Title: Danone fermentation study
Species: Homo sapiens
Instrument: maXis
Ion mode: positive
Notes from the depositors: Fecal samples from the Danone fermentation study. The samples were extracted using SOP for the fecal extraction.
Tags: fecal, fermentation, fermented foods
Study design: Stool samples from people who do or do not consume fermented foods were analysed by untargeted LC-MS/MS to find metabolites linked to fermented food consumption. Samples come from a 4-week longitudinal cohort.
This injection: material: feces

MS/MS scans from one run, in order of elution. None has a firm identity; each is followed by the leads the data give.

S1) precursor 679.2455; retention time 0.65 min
**minor [≤ 10 %]** 367.1395 [C19H19N4O4+]
**intermediate [10–50 %]** 337.1025 [C8H17N8O5S+] 338.1057 366.1434
**dominant [> 50 %]** 365.1355
Annotation: Ion formula probably C35H35N8O5S+. A better scan would help confirm this.
Chance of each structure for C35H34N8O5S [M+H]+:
  [C-]#[N+]C(=Cc1cc2c(s1)-c1ccc(N(C)CCOC(=O)NCc3ccc(COc4nc(N)nc5nc[nH]c45)cc3)cc1C2(C)C)C(=O)OC 0.17
  COC(=O)C(C#N)=Cc1cc2c(s1)-c1ccc(N(C)CCOC(=O)NCc3ccc(COc4nc(N)nc5nc[nH]c45)cc3)cc1C2(C)C 0.07
  not listed 0.76

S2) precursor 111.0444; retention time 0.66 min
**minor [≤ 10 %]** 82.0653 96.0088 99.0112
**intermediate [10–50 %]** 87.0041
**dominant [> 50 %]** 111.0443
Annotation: Ion formula probably C6H7O2+. A better scan would help confirm this.

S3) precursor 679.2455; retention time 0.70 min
**minor [≤ 10 %]** 163.0763
**intermediate [10–50 %]** 337.1062 338.1054 [C16H20NO5S+] 366.1430
**dominant [> 50 %]** 365.1354
Annotation: Ion formula probably C35H35N8O5S+. A better scan would help confirm this.
Chance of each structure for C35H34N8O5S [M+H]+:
  [C-]#[N+]C(=Cc1cc2c(s1)-c1ccc(N(C)CCOC(=O)NCc3ccc(COc4nc(N)nc5nc[nH]c45)cc3)cc1C2(C)C)C(=O)OC 0.14
  COC(=O)C(C#N)=Cc1cc2c(s1)-c1ccc(N(C)CCOC(=O)NCc3ccc(COc4nc(N)nc5nc[nH]c45)cc3)cc1C2(C)C 0.06
  not listed 0.80

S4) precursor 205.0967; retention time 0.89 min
**minor [≤ 10 %]** 118.0819 124.1143 131.0695
**intermediate [10–50 %]** 118.0663 143.0695 146.0602 [C9H8NO+ (loss of C2H5NO)] 159.0929 162.9951 205.0983 [C11H13N2O2+ precursor]
**dominant [> 50 %]** 188.0695 [C11H10NO2+ (loss of NH3)]
Annotation: C11H13N2O2+; most likely C11H12N2O2 as [M+H]+. No structure assigned.
Chance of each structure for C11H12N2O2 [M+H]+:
  Tryptophan, NC(Cc1c[nH]c2ccccc12)C(=O)O 0.23
  2-(1H-indol-3-ylmethylamino)acetic acid, O=C(O)CNCc1c[nH]c2ccccc12 0.05
  not listed 0.72

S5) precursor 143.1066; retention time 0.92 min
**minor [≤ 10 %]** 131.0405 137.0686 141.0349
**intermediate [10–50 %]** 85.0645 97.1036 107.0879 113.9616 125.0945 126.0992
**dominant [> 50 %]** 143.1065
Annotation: C8H15O2+; most likely C8H14O2 as [M+H]+. No structure assigned.

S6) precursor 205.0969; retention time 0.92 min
**minor [≤ 10 %]** 131.0652 144.9897 171.0703 181.0486 186.0780
**intermediate [10–50 %]** 118.0639 145.0831 146.0594 [C9H8NO+ (loss of C2H5NO)] 205.0968 [C11H13N2O2+ precursor]
**dominant [> 50 %]** 188.0712 [C11H10NO2+ (loss of NH3)]
Annotation: C11H13N2O2+; most likely C11H12N2O2 as [M+H]+. No structure assigned.
Chance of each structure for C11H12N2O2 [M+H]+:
  2-(1H-indol-3-ylmethylamino)acetic acid, O=C(O)CNCc1c[nH]c2ccccc12 0.14
  Tryptophan, NC(Cc1c[nH]c2ccccc12)C(=O)O 0.10
  not listed 0.76

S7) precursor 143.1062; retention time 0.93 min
**minor [≤ 10 %]** 83.0501 83.0859 [C6H11+ (loss of C2H4O2)] 97.1011 [C7H13+ (loss of CH2O2)] 115.0689 124.0837 126.1011
**intermediate [10–50 %]** 85.0652 [C5H9O+ (loss of C3H6O)] 107.0844 [C8H11+ (loss of 2 H2O)]
**dominant [> 50 %]** 125.0955 [C8H13O+ (loss of H2O)] 143.1071 [C8H15O2+ precursor]
Annotation: C8H15O2+; most likely C8H14O2 as [M+H]+. No structure assigned. A better scan would help confirm this.

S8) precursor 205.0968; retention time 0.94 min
**minor [≤ 10 %]** 117.9453 118.0625 132.0828 177.0337 189.0707
**intermediate [10–50 %]** 143.0718 [C10H9N+•] 144.0822 146.0570 205.0970 [C11H13N2O2+ precursor]
**dominant [> 50 %]** 188.0699 [C11H10NO2+ (loss of NH3)]
Annotation: [M+H]+ of C11H12N2O2, probably Tryptophan, NC(Cc1c[nH]c2ccccc12)C(=O)O. Class: Indoles and derivatives. A better scan would help confirm this.
Chance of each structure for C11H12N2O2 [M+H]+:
  Tryptophan, NC(Cc1c[nH]c2ccccc12)C(=O)O 0.87
  not listed 0.13

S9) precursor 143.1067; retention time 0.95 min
**minor [≤ 10 %]** 81.0705 [C6H9+ (loss of C2H6O2)] 83.0507 83.0839 97.0641 [C6H9O+ (loss of C2H6O)] 126.0999
**intermediate [10–50 %]** 85.0643 [C5H9O+ (loss of C3H6O)] 97.0990 107.0839
**dominant [> 50 %]** 125.0958 [C8H13O+ (loss of H2O)] 143.1074 [C8H15O2+ precursor]
Annotation: C8H15O2+; most likely C8H14O2 as [M+H]+. No structure assigned. A better scan would help confirm this.

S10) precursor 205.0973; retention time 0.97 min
**minor [≤ 10 %]** 106.0388 144.0792 149.0982 152.9396
**intermediate [10–50 %]** 105.0310 143.0747 146.0596 [C9H8NO+ (loss of C2H5NO)] 159.0913 [C10H11N2+ (loss of CH2O2)] 205.0992 [C11H13N2O2+ precursor]
**dominant [> 50 %]** 188.0706 [C11H10NO2+ (loss of NH3)]
Annotation: [M+H]+ of C11H12N2O2; best candidate, uncertain: 2-(1H-indol-3-ylmethylamino)acetic acid, O=C(O)CNCc1c[nH]c2ccccc12.
Chance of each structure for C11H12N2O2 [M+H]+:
  2-(1H-indol-3-ylmethylamino)acetic acid, O=C(O)CNCc1c[nH]c2ccccc12 0.51
  Tryptophan, NC(Cc1c[nH]c2ccccc12)C(=O)O 0.11
  not listed 0.38

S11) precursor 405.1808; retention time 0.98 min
**minor [≤ 10 %]** 125.1007 271.0748 [C19H11O2+ (loss of C5H14N2O2)] 359.1784
**intermediate [10–50 %]** 181.0534 199.0645 200.0638 217.0751 [C15H9N2+ (loss of C9H16O4)] 235.0863 [C15H11N2O+ (loss of C9H14O3)]
**dominant [> 50 %]** 245.0714 [C16H9N2O+ (loss of C8H16O3)] 263.0782
Annotation: Ion formula probably C24H25N2O4+. A better scan would help confirm this.

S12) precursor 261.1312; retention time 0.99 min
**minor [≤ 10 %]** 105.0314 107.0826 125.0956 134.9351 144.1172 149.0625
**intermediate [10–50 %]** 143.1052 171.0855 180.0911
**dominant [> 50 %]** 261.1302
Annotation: Ion formula probably C10H22NaO6+. This ion alone may not settle the call.

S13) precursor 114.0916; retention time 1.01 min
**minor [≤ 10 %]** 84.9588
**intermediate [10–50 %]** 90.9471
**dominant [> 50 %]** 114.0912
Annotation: The ion is C6H12NO+. A better scan would help confirm this.

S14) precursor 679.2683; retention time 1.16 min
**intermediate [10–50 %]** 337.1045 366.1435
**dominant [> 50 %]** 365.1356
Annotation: Formula candidates: C36H43N2O9S+ 0.20.

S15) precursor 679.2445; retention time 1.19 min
**minor [≤ 10 %]** 367.1433
**intermediate [10–50 %]** 337.1058 [C20H17O5+] 338.1077 366.1428
**dominant [> 50 %]** 365.1355
Annotation: Ion formula probably C35H35N8O5S+. A better scan would help confirm this.
Chance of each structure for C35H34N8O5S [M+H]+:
  [C-]#[N+]C(=Cc1cc2c(s1)-c1ccc(N(C)CCOC(=O)NCc3ccc(COc4nc(N)nc5nc[nH]c45)cc3)cc1C2(C)C)C(=O)OC 0.10
  COC(=O)C(C#N)=Cc1cc2c(s1)-c1ccc(N(C)CCOC(=O)NCc3ccc(COc4nc(N)nc5nc[nH]c45)cc3)cc1C2(C)C 0.04
  not listed 0.86

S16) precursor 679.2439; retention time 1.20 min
**minor [≤ 10 %]** 337.0419 367.1463
**intermediate [10–50 %]** 337.1026 [C8H17N8O5S+] 338.1104 [C8H18N8O5S+•] 366.1372
**dominant [> 50 %]** 365.1356
Annotation: Ion formula probably C35H35N8O5S+. A better scan would help confirm this.
Chance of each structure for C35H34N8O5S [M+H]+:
  [C-]#[N+]C(=Cc1cc2c(s1)-c1ccc(N(C)CCOC(=O)NCc3ccc(COc4nc(N)nc5nc[nH]c45)cc3)cc1C2(C)C)C(=O)OC 0.10
  COC(=O)C(C#N)=Cc1cc2c(s1)-c1ccc(N(C)CCOC(=O)NCc3ccc(COc4nc(N)nc5nc[nH]c45)cc3)cc1C2(C)C 0.04
  not listed 0.86

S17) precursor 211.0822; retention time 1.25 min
**minor [≤ 10 %]** 126.0660 [C5H8N3O+ (loss of C3H3NO2)] 139.0384 149.0219 150.0618 154.0612 [C6H8N3O2+ (loss of C2H3NO)] 179.0033 196.0600
**intermediate [10–50 %]** 105.0325 149.0589 [C7H7N3O+•]
**dominant [> 50 %]** 211.0826 [C8H11N4O3+ precursor]
Annotation: Ion formula probably C8H11N4O3+. This spectrum alone may not be enough to confirm it.
Chance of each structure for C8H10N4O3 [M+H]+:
  1,3,7-trimethyluric acid, Cn1c(=O)c2c(nc(O)n2C)n(C)c1=O 0.30
  1,7,9-trimethyl-3H-purine-2,6,8-trione, Cn1c(=O)[nH]c2c(c1=O)n(C)c(=O)n2C 0.09
  1,3,9-trimethyluric acid, Cn1c(=O)c2[nH]c(=O)n(C)c2n(C)c1=O 0.07
  not listed 0.54

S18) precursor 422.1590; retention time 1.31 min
**minor [≤ 10 %]** 192.0808 [C14H10N+] 211.0661 211.0842 257.0639 293.1112 379.0436
**intermediate [10–50 %]** 182.0590 [C12H8NO+] 183.0646
**dominant [> 50 %]** 210.0880 [C11H14O4+•] 422.1595 [C24H24NO6+ precursor]
Annotation: Ion formula probably C24H24NO6+.

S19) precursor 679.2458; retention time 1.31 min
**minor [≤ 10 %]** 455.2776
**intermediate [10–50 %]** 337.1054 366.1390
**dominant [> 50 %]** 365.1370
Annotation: Ion formula probably C35H35N8O5S+. A better scan would help confirm this.
Chance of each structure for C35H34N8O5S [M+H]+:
  [C-]#[N+]C(=Cc1cc2c(s1)-c1ccc(N(C)CCOC(=O)NCc3ccc(COc4nc(N)nc5nc[nH]c45)cc3)cc1C2(C)C)C(=O)OC 0.19
  COC(=O)C(C#N)=Cc1cc2c(s1)-c1ccc(N(C)CCOC(=O)NCc3ccc(COc4nc(N)nc5nc[nH]c45)cc3)cc1C2(C)C 0.07
  not listed 0.74

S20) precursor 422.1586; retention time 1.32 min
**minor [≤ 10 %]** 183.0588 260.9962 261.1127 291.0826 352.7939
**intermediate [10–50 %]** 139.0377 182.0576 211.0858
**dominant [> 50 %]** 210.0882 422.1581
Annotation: Formula candidates: C16H28N3O8S+ 0.16.

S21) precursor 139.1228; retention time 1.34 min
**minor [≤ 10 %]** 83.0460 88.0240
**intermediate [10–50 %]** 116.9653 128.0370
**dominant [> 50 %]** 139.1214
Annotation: Ion formula probably C8H15N2+.

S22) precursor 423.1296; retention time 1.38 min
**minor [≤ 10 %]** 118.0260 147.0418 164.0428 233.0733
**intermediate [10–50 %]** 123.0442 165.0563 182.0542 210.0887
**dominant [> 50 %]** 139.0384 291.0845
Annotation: The ion is C20H23O10+.

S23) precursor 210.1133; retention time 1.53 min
**minor [≤ 10 %]** 96.0459 97.0477 97.0654 [C6H9O+ (loss of C5H7NO2)] 110.0582 159.0480 164.1071 [C10H14NO+ (loss of CH2O2)] 191.0537
**dominant [> 50 %]** 105.0337 [C7H5O+ (loss of C4H11NO2)] 149.0597 [C9H9O2+ (loss of C2H7NO)] 210.1114 [C11H16NO3+ precursor]
Annotation: The ion is C11H16NO3+. A better scan would help confirm this.

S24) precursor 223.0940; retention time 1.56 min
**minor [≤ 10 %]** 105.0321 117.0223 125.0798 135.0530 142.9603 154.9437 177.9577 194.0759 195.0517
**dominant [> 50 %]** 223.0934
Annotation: Ion formula probably C10H16NaO4+. A better scan would help confirm this.

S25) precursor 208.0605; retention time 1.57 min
**minor [≤ 10 %]** 116.0480 145.0472 149.0624 150.0989 191.0448
**intermediate [10–50 %]** 105.0341 [C7H5O+ (loss of C3H5NO3)] 163.0593 190.0498 [C10H8NO3+ (loss of H2O)] 208.0590 [C10H10NO4+ precursor]
**dominant [> 50 %]** 162.0551 [C9H8NO2+ (loss of CH2O2)]
Annotation: C10H10NO4+; most likely C10H9NO4 as [M+H]+. No structure assigned. A better scan would help confirm this.

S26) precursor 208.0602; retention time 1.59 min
**minor [≤ 10 %]** 105.0313 116.0470 143.9935 163.0566 183.0459 191.0551 197.0188
**intermediate [10–50 %]** 190.0479 208.0596 [C10H10NO4+ precursor]
**dominant [> 50 %]** 162.0546 [C9H8NO2+ (loss of CH2O2)]
Annotation: C10H10NO4+; most likely C10H9NO4 as [M+H]+. No structure assigned. A better scan would help confirm this.

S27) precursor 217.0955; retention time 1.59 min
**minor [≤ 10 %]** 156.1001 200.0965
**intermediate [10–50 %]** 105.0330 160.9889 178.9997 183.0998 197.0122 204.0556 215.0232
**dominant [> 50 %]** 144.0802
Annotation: By mass alone: 144.0802 C10H10N+.

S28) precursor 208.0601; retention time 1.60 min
**minor [≤ 10 %]** 105.0328 [C7H5O+ (loss of C3H5NO3)] 163.0577
**intermediate [10–50 %]** 190.0492 [C10H8NO3+ (loss of H2O)] 208.0608 [C10H10NO4+ precursor]
**dominant [> 50 %]** 162.0549 [C9H8NO2+ (loss of CH2O2)]
Annotation: C10H10NO4+; most likely C10H9NO4 as [M+H]+. No structure assigned. A better scan would help confirm this.

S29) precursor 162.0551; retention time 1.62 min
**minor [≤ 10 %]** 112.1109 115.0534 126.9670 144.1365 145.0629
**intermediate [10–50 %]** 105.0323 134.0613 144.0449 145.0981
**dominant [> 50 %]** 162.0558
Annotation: C9H8NO2+; most likely C9H7NO2 as [M+H]+. No structure assigned.

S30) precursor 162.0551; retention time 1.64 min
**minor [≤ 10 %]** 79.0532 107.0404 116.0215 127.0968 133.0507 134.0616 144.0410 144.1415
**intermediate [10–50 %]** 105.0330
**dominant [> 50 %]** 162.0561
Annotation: The ion is C9H8NO2+.

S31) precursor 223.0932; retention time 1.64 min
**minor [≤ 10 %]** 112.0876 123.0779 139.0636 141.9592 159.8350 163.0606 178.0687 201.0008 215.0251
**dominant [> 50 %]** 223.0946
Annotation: Ion formula probably C10H16NaO4+. A better scan would help confirm this.

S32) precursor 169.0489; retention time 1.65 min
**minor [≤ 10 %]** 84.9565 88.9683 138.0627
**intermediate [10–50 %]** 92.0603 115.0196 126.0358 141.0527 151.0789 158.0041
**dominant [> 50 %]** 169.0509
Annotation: The ion is C8H9O4+. A better scan would help confirm this.

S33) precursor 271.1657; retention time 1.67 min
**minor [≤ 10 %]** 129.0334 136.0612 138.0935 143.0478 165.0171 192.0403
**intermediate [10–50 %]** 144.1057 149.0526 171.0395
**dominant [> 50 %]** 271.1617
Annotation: By mass alone: 171.0395 C6H7N2O4+.

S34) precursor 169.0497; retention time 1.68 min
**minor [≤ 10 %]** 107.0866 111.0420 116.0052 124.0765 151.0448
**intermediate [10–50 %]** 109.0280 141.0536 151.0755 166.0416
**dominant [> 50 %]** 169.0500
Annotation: Ion formula probably C8H9O4+.
